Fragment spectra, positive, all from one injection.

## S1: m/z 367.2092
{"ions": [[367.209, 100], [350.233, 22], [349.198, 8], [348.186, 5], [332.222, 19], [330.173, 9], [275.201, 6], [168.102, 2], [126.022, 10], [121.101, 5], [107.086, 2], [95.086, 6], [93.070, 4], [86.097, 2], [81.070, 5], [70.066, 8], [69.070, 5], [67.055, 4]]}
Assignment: Neutral losses: H2O to 349.198. By mass alone: 121.101 C9H13+, 107.086 C8H11+, 95.086 C7H11+, 93.070 C7H9+, 86.097 C5H12N+, 81.070 C6H9+, 70.066 C4H8N+, 69.070 C5H9+, 67.055 C5H7+. Commonly read as 70.066 (proline immonium), though other structures fit. Retention 214 s.

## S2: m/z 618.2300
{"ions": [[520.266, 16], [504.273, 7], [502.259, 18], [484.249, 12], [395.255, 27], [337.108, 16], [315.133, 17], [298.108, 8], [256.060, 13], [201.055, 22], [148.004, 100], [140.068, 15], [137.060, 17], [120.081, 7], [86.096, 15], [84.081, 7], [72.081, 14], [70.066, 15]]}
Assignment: By mass alone: 120.081 C8H10N+, 86.096 C5H12N+, 84.081 C5H10N+, 72.081 C4H10N+, 70.066 C4H8N+. Commonly read as 86.096 (leucine or isoleucine immonium), though other structures fit. Retention 215 s.

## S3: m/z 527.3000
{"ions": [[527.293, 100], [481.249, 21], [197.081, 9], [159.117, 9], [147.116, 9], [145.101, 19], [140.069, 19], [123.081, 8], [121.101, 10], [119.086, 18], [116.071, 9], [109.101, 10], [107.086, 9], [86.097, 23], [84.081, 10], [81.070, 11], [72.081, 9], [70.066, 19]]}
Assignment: By mass alone: 159.117 C12H15+, 147.116 C11H15+, 145.101 C11H13+, 123.081 C8H11O+, 121.101 C9H13+, 119.086 C9H11+, 116.071 C5H10NO2+, 109.101 C8H13+, 107.086 C8H11+, 86.097 C5H12N+, 84.081 C5H10N+, 81.070 C6H9+, 72.081 C4H10N+, 70.066 C4H8N+. Commonly read as 86.097 (leucine or isoleucine immonium), 84.081 (lysine or pipecolate immonium), 70.066 (proline immonium), though other structures fit. Retention 215 s.

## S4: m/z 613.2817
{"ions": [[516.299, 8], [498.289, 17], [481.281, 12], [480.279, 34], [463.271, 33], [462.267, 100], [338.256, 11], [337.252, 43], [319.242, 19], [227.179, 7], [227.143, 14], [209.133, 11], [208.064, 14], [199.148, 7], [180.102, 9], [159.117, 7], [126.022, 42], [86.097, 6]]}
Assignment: [M+NH4]+ of C26H45NO10S2; a weak lead is 3-Sulfocholyltaurine, CC(CCC(=O)NCCS(=O)(=O)O)C1CCC2C3C(O)CC4CC(OS(=O)(=O)O)CCC4(C)C3CC(O)C12C or something close to it. Class: Steroids and steroid derivatives. Retention 216 s.
Peak assignments: 86.097: C5H12N+; 126.022: C2H8NO3S+; 159.117: C12H15+; 180.102: C10H14NO2+; 199.148: C15H19+; 208.064: C7H14NO4S+; 227.143: C16H19O+; 227.179: C17H23+; 462.267: C22H40NO9+; 498.289: C23H48NO6S2+; 516.299: C26H46NO7S+
Structure candidates for C26H45NO10S2 [M+NH4]+, most likely first: 3-Sulfocholyltaurine, CC(CCC(=O)NCCS(=O)(=O)O)C1CCC2C3C(O)CC4CC(OS(=O)(=O)O)CCC4(C)C3CC(O)C12C 28%; CC(CCC(=O)NCCS(=O)(=O)O)C1CCC2C3C(OS(=O)(=O)O)CC4CC(O)CCC4(C)C3CC(O)C12C 14%; CC(CCC(=O)NCCS(=O)(=O)O)C1CCC2C3C(O)CC4CC(O)CCC4(C)C3CC(OS(=O)(=O)O)C12C (in silico) 3%; not listed 55%

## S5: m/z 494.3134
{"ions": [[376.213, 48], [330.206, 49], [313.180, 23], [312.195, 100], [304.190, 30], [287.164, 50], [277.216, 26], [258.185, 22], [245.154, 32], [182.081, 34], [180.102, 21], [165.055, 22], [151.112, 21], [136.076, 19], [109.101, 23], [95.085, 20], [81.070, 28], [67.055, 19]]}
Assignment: C27H44NO7+; most likely C27H43NO7 as [M+H]+. No structure assigned. A better scan would help confirm this. Retention 217 s.
Peak assignments: 67.055: C5H7+; 81.070: C6H9+; 95.085: C7H11+; 109.101: C8H13+; 136.076: C8H10NO+; 151.112: C10H15O+; 165.055: C9H9O3+; 180.102: C10H14NO2+; 182.081: C9H12NO3+; 245.154: C16H21O2+; 258.185: C17H24NO+; 277.216: C18H29O2+; 287.164: C18H23O3+; 304.190: C18H26NO3+; 312.195: C17H28O5+•; 330.206: C20H28NO3+; 376.213: C21H30NO5+

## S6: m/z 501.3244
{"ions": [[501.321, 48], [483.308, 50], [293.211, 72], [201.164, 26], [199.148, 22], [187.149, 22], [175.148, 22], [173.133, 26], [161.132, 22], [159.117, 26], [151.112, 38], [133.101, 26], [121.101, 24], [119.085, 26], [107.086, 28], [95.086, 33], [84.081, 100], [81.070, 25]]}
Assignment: By mass alone: 173.133 C13H17+, 161.132 C12H17+, 159.117 C12H15+, 133.101 C10H13+, 121.101 C9H13+, 119.085 C9H11+, 107.086 C8H11+, 95.086 C7H11+, 84.081 C5H10N+, 81.070 C6H9+. Commonly read as 84.081 (lysine or pipecolate immonium), though other structures fit. Retention 217 s.

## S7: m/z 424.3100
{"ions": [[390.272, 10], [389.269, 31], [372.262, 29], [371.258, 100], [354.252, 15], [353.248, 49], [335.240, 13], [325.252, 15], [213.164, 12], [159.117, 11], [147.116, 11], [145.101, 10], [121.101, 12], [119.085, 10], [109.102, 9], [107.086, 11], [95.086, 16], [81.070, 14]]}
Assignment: By mass alone: 159.117 C12H15+, 147.116 C11H15+, 145.101 C11H13+, 121.101 C9H13+, 119.085 C9H11+, 109.102 C8H13+, 107.086 C8H11+, 95.086 C7H11+, 81.070 C6H9+. Retention 217 s.

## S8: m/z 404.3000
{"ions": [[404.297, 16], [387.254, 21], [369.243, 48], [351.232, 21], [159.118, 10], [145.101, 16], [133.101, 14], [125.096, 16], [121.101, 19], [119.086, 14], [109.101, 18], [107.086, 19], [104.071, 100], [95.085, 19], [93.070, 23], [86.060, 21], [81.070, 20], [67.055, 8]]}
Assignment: Best ion formula, uncertain: C21H42NO6+. A better scan would help confirm this. Retention 218 s.
Peak assignments: 67.055: C5H7+; 81.070: C6H9+; 93.070: C7H9+; 95.085: C7H11+; 107.086: C8H11+; 109.101: C8H13+; 119.086: C9H11+; 121.101: C9H13+; 125.096: C8H13O+; 133.101: C10H13+; 145.101: C11H13+; 404.297: C21H42NO6+ precursor

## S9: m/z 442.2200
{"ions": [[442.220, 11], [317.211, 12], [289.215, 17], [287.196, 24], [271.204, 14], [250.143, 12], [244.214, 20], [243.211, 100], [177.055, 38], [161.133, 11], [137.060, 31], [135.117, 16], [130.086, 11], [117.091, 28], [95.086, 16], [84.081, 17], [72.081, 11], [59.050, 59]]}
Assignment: By mass alone: 161.133 C12H17+, 135.117 C10H15+, 95.086 C7H11+, 84.081 C5H10N+, 72.081 C4H10N+, 59.050 C3H7O+. Commonly read as 84.081 (lysine or pipecolate immonium), though other structures fit. Retention 218 s.

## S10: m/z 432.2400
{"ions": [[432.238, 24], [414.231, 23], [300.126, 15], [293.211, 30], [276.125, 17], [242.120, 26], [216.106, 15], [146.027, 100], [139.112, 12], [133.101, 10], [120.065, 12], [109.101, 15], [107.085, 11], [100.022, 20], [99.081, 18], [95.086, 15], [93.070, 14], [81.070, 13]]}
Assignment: Best ion formula, uncertain: C21H38NO6S+. A better scan would help confirm this. Retention 219 s.
Peak assignments: 81.070: C6H9+; 93.070: C7H9+; 95.086: C7H11+; 99.081: C6H11O+; 100.022: C4H6NS+; 107.085: C8H11+; 109.101: C8H13+; 120.065: C4H10NO3+; 133.101: C10H13+; 139.112: C9H15O+; 146.027: C5H8NO2S+; 216.106: C10H18NO2S+; 242.120: C12H20NO2S+; 276.125: C12H22NO4S+; 293.211: C18H29O3+; 300.126: C14H22NO4S+; 414.231: C21H36NO5S+; 432.238: C21H38NO6S+ precursor

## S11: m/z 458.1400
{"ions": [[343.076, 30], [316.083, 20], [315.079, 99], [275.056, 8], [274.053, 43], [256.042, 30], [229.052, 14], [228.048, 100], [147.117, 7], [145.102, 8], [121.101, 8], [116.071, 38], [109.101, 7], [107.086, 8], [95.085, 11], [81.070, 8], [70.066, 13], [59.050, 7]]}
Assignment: By mass alone: 147.117 C11H15+, 145.102 C11H13+, 121.101 C9H13+, 116.071 C5H10NO2+, 109.101 C8H13+, 107.086 C8H11+, 95.085 C7H11+, 81.070 C6H9+, 70.066 C4H8N+, 59.050 C3H7O+. Candidate ion formulas, none certain: C18H24N3O11+ (100% of fragment height). Retention 219 s.

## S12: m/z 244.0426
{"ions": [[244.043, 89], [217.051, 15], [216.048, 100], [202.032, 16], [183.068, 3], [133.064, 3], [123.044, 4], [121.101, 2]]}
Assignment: C13H10NO2S+; most likely C13H9NO2S as [M+H]+. No structure assigned. Retention 219 s.
Peak assignments: 123.044: C7H7O2+; 202.032: C11H8NOS+; 216.048: C12H10NOS+; 244.043: C13H10NO2S+ precursor

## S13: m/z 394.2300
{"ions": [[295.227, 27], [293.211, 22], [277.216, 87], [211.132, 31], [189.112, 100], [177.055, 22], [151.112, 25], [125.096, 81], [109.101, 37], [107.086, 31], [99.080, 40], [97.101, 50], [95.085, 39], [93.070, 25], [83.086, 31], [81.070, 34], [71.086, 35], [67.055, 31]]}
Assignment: By mass alone: 109.101 C8H13+, 107.086 C8H11+, 97.101 C7H13+, 95.085 C7H11+, 93.070 C7H9+, 83.086 C6H11+, 81.070 C6H9+, 71.086 C5H11+, 67.055 C5H7+. Retention 220 s.

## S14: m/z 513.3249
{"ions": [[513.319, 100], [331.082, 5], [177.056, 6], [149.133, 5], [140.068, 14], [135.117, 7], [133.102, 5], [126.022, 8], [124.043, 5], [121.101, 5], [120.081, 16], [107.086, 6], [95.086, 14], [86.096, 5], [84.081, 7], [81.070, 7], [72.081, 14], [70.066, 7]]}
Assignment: By mass alone: 149.133 C11H17+, 135.117 C10H15+, 133.102 C10H13+, 121.101 C9H13+, 120.081 C8H10N+, 107.086 C8H11+, 95.086 C7H11+, 86.096 C5H12N+, 84.081 C5H10N+, 81.070 C6H9+, 72.081 C4H10N+, 70.066 C4H8N+. Commonly read as 120.081 (phenylalanine immonium), 86.096 (leucine or isoleucine immonium), 84.081 (lysine or pipecolate immonium), though other structures fit. Retention 220 s.

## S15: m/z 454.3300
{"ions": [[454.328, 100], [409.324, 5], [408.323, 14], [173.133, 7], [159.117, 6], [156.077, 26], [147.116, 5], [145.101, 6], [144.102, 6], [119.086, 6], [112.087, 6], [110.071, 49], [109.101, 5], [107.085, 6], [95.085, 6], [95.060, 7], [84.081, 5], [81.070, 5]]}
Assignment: Neutral losses: CH2O2 to 408.323. By mass alone: 173.133 C13H17+, 159.117 C12H15+, 145.101 C11H13+, 119.086 C9H11+, 109.101 C8H13+, 107.085 C8H11+, 95.085 C7H11+, 95.060 C5H7N2+, 84.081 C5H10N+, 81.070 C6H9+. Candidate ion formulas, none certain: C24H44N3O5+ (96% of fragment height). Retention 220 s.

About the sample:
Organism or sample type: Mus musculus
Instrument: Q Exactive
Preparation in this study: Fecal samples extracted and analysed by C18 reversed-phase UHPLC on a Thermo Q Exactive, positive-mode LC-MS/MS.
Run details: time: day 4 of sleep disruption; treatment: control (no sleep disruption); material: feces; method: C18 RP UHPLC, Q Exactive, positive mode; latitude and longitude as deposited: 42.06 N, 87.67 W; strain: C57BL/6N; medium: regular chow diet
Study: ONR MouseStudy
Keywords: Sleep Disruption
